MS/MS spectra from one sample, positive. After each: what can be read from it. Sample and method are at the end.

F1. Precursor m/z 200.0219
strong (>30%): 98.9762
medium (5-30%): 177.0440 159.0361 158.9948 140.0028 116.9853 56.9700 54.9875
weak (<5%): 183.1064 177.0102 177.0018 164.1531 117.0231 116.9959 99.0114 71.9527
Reads as calcium adduct ion (CaC6H10NO4+). Confidence 0.80. It comes off at 297 s.

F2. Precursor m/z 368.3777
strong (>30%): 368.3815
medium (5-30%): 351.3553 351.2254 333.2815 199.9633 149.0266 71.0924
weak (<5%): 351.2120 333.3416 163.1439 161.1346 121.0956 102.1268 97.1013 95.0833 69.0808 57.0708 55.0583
Precursor loses H2O + NH3 to 333.3416. Fragments with one fitting formula: 163.1439 C7H19N2O2+, 97.1013 C7H13+, 57.0708 C4H9+. It comes off at 327 s.

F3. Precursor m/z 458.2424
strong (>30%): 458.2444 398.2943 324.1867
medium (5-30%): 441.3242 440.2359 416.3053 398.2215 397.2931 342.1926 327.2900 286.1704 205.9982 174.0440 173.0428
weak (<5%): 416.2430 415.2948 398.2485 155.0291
Precursor loses C2H4O2 to 398.2215. It comes off at 197 s.

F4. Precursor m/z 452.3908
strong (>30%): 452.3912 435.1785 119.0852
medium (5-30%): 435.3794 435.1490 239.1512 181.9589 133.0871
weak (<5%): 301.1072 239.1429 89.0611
Fragments with one fitting formula: 133.0871 C6H13O3+, 119.0852 C9H11+. Commonly read as 133.0871 (polyethylene glycol unit), though other structures fit. It comes off at 60 s.

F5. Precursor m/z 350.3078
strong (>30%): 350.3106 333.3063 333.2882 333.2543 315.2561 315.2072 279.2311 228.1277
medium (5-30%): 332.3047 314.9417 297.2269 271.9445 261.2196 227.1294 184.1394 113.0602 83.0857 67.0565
Fragments with one fitting formula: 113.0602 C6H9O2+, 83.0857 C6H11+. It comes off at 63 s.

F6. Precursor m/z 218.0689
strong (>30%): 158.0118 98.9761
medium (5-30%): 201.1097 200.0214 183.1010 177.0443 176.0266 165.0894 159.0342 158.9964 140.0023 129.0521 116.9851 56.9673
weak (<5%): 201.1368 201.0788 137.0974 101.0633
Reads as calcium adduct ion (CaC7H16NO4+). Confidence 0.62. It comes off at 9 s.

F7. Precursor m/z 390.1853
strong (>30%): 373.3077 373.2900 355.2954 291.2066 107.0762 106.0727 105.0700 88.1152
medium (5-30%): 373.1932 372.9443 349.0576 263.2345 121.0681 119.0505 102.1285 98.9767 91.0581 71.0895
Fragments with one fitting formula: 105.0700 C8H9+, 102.1285 C6H16N+. It comes off at 33 s.

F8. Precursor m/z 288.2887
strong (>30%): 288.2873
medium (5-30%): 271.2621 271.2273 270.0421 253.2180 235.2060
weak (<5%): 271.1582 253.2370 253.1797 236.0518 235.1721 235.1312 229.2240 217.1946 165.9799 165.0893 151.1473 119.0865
Precursor loses NH3 to 271.2621. It comes off at 165 s.

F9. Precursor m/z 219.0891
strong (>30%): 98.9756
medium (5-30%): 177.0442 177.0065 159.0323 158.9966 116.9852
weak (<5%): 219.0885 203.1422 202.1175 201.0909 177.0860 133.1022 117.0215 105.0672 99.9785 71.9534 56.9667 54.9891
Likely metal adduct ion. Confidence 0.71. It comes off at 169 s.

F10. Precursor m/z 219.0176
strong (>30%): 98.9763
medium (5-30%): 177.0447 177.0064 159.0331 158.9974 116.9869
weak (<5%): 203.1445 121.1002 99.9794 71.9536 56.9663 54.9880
Likely metal adduct ion. Confidence 0.66. It comes off at 140 s.

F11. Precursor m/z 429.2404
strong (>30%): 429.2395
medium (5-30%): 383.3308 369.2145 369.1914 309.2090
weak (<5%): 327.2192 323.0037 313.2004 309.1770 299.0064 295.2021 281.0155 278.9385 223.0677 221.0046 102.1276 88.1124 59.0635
Fragments with one fitting formula: 102.1276 C6H16N+, 88.1124 C5H14N+. It comes off at 168 s.

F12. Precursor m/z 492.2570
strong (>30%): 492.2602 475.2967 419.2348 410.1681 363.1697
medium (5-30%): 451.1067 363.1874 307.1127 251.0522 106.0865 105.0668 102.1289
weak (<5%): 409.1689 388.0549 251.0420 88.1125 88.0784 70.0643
Fragments with one fitting formula: 106.0865 C4H12NO2+, 102.1289 C6H16N+. It comes off at 32 s.

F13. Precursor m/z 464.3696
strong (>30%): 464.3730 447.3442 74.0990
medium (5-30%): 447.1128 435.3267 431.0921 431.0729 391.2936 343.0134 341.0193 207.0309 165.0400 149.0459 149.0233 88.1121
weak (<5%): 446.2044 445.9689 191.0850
Precursor loses NH3 to 447.3442. Fragments with one fitting formula: 88.1121 C5H14N+. It comes off at 311 s.

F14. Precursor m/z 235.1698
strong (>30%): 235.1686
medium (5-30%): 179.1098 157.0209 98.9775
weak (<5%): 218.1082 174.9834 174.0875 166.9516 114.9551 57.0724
Best ion formula, uncertain: C15H23O2+. This spectrum alone may not be enough to confirm it. It comes off at 146 s.

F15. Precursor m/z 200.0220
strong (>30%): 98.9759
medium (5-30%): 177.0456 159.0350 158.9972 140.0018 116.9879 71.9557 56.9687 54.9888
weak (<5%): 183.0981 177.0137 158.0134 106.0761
Reads as calcium adduct ion (CaC6H10NO4+). Confidence 0.80. It comes off at 143 s.

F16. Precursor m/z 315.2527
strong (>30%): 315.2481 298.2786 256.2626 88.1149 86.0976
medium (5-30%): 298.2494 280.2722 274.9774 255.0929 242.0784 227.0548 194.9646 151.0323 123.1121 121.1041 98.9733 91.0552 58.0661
Fragments with one fitting formula: 91.0552 C7H7+, 86.0976 C5H12N+, 58.0661 C3H8N+. Commonly read as 91.0552 (benzyl or tropylium), 86.0976 (leucine or isoleucine immonium), though other structures fit. It comes off at 146 s.

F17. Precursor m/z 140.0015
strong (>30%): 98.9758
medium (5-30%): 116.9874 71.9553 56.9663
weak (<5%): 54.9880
Likely inorganic or metal-containing ion. Confidence 0.80. It comes off at 299 s.

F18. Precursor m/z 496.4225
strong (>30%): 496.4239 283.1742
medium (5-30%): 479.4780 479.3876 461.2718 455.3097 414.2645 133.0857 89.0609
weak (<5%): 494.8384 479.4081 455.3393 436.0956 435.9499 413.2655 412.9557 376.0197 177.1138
Best ion formula, uncertain: C26H58NO7+. Confidence 0.58. It comes off at 316 s.
Peak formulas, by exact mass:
- 496.4239 C26H58NO7+ precursor
- 283.1742 C12H27O7+
Structure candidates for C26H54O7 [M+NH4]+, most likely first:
- 3,6,9,12,15,18-Hexaoxadotriacontan-1-ol, CCCCCCCCCCCCCCOCCOCCOCCOCCOCCOCCO 0.39
- not listed 0.61

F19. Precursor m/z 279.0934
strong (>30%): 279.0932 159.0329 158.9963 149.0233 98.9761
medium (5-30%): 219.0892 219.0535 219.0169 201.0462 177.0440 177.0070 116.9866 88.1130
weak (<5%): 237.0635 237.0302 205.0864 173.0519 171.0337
Composition C18H16OP+; not identified further. Much of the strong signal is not assigned to this ion. It comes off at 260 s.

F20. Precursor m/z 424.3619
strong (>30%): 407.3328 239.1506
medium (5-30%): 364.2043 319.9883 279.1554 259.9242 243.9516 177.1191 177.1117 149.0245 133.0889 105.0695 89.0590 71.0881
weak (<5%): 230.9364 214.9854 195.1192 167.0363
Fragments with one fitting formula: 105.0695 C8H9+, 89.0590 C4H9O2+. It comes off at 300 s.

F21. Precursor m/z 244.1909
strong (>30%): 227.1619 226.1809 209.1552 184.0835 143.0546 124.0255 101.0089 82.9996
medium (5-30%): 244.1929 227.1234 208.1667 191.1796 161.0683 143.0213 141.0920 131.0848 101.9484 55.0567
Composition C13H26NO3+; not identified further. Much of the strong signal is not assigned to this ion. It comes off at 180 s.

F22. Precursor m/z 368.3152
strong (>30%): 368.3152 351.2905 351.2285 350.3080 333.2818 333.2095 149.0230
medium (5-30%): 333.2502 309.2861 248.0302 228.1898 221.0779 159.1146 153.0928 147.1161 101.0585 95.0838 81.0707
Best ion formula, uncertain: C22H42NO3+. It comes off at 97 s.

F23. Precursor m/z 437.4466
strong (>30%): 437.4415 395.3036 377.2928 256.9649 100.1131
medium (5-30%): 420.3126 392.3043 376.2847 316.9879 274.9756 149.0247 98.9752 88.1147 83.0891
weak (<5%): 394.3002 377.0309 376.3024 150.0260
Likely formula C28H56N2O ([M+H]+, ion C28H57N2O+). It comes off at 269 s.

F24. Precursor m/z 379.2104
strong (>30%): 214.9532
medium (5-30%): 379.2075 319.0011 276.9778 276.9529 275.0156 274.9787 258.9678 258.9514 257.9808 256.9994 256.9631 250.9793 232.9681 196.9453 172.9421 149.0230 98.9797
Best ion formula, uncertain: C21H31O6+. A better scan would help confirm this. Much of the strong signal is not assigned to this ion. It comes off at 133 s.

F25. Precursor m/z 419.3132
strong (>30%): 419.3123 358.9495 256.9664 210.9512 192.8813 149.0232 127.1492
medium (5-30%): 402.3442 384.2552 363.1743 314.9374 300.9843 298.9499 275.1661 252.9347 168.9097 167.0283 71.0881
Fragments with one fitting formula: 127.1492 C9H19+. It comes off at 140 s.

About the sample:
Sample metadata: run type: standard; method: reversed phase LC-QTOF; material: lipid standards
Project: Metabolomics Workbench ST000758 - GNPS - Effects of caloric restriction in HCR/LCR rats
Keywords: Metabolomics Workbench, ST000758, MS analysis
